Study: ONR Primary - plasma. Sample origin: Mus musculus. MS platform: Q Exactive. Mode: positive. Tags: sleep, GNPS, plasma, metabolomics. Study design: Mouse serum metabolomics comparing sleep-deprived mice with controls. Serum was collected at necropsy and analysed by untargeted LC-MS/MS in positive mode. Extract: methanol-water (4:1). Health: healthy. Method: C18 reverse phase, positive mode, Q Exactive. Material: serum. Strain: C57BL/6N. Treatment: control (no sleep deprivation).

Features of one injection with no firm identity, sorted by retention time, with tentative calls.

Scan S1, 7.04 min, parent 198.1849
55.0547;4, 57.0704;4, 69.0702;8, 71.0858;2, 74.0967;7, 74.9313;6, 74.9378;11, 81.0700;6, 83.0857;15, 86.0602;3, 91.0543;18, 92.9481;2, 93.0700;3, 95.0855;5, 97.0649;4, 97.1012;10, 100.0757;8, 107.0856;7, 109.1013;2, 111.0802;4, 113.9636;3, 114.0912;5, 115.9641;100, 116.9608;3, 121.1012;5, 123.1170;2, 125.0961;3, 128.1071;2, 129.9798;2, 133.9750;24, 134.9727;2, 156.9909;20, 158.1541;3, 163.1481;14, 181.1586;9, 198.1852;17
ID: Composition C12H24NO+; not identified further. Some main peaks are unassigned, so the spectrum may be mixed.

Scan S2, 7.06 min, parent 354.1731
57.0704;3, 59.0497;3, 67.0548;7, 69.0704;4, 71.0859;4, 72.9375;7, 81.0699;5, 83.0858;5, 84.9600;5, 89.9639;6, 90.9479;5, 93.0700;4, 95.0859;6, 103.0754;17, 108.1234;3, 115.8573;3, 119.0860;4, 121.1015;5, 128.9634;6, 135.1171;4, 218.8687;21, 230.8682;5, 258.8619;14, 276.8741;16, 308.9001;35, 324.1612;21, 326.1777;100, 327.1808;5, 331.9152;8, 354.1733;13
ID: Neutral losses: CO to 326.1777. Low-mass fragments fit 121.1015 C9H13+, 103.0754 C5H11O2+, 95.0859 C7H11+, 83.0858 C6H11+, 67.0548 C5H7+.

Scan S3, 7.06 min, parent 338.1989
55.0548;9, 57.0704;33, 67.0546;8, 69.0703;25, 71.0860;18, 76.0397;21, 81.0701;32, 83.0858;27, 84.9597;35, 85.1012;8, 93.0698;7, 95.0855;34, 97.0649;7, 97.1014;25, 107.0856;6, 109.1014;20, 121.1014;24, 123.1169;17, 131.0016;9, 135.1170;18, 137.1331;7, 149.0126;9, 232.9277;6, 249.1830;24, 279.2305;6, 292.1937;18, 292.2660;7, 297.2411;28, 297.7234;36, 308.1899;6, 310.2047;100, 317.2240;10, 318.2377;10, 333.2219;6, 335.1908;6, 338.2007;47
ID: Neutral losses: CO to 310.2047, CH2O2 to 292.1937. Low-mass fragments fit 137.1331 C10H17+, 135.1170 C10H15+, 123.1169 C9H15+, 121.1014 C9H13+, 109.1014 C8H13+, 107.0856 C8H11+, 97.1014 C7H13+, 97.0649 C6H9O+, 95.0855 C7H11+, 93.0698 C7H9+, 85.1012 C6H13+, 83.0858 C6H11+, 81.0701 C6H9+, 76.0397 C2H6NO2+, 71.0860 C5H11+, 69.0703 C5H9+, 67.0546 C5H7+, 57.0704 C4H9+, 55.0548 C4H7+.

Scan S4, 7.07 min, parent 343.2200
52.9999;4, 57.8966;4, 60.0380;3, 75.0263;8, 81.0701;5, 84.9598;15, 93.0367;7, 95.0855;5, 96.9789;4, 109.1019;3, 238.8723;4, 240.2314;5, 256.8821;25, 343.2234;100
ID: Low-mass fragments fit 109.1019 C8H13+, 95.0855 C7H11+, 81.0701 C6H9+.

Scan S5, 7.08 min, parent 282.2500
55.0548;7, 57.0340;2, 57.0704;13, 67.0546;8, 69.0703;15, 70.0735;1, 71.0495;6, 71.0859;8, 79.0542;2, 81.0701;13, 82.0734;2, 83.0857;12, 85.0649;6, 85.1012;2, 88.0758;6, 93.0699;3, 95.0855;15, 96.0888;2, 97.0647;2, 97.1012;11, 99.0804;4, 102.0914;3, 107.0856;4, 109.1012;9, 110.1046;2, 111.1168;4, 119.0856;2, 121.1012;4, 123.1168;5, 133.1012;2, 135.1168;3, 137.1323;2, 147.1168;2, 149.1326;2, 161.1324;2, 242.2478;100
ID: Low-mass fragments fit 88.0758 C4H10NO+, 81.0701 C6H9+, 71.0859 C5H11+, 71.0495 C4H7O+, 69.0703 C5H9+, 67.0546 C5H7+, 57.0704 C4H9+, 55.0548 C4H7+.

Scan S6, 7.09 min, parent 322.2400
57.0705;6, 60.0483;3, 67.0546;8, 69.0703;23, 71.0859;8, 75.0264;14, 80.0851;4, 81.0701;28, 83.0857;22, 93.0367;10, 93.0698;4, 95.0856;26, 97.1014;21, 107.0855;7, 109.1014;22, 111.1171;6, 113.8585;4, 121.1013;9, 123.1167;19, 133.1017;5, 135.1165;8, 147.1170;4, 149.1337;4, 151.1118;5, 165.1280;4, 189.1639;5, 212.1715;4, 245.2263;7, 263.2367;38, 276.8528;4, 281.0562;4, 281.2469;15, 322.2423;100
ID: Low-mass fragments fit 165.1280 C11H17O+, 133.1017 C10H13+, 121.1013 C9H13+, 111.1171 C8H15+, 109.1014 C8H13+, 107.0855 C8H11+, 97.1014 C7H13+, 95.0856 C7H11+, 93.0698 C7H9+, 83.0857 C6H11+, 81.0701 C6H9+, 71.0859 C5H11+, 69.0703 C5H9+, 67.0546 C5H7+, 57.0705 C4H9+.

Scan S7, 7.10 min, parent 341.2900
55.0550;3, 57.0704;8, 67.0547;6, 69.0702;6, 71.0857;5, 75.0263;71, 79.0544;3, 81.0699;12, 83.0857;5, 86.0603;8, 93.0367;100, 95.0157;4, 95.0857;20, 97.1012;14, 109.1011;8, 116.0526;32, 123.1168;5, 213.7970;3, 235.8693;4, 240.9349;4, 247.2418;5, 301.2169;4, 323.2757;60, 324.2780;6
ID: Low-mass fragments fit 109.1011 C8H13+, 97.1012 C7H13+, 95.0857 C7H11+, 86.0603 C4H8NO+, 81.0699 C6H9+, 71.0857 C5H11+, 69.0702 C5H9+, 67.0547 C5H7+, 57.0704 C4H9+.

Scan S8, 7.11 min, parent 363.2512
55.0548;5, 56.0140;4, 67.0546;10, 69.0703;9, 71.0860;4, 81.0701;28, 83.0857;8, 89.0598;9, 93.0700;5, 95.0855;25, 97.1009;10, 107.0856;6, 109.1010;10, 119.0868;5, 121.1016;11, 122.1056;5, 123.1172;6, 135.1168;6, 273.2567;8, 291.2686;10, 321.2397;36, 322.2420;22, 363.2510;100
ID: Neutral losses: C2H2O to 321.2397. Low-mass fragments fit 135.1168 C10H15+, 123.1172 C9H15+, 121.1016 C9H13+, 109.1010 C8H13+, 107.0856 C8H11+, 97.1009 C7H13+, 95.0855 C7H11+, 93.0700 C7H9+, 89.0598 C4H9O2+, 83.0857 C6H11+, 81.0701 C6H9+, 71.0860 C5H11+, 69.0703 C5H9+, 67.0546 C5H7+, 55.0548 C4H7+.
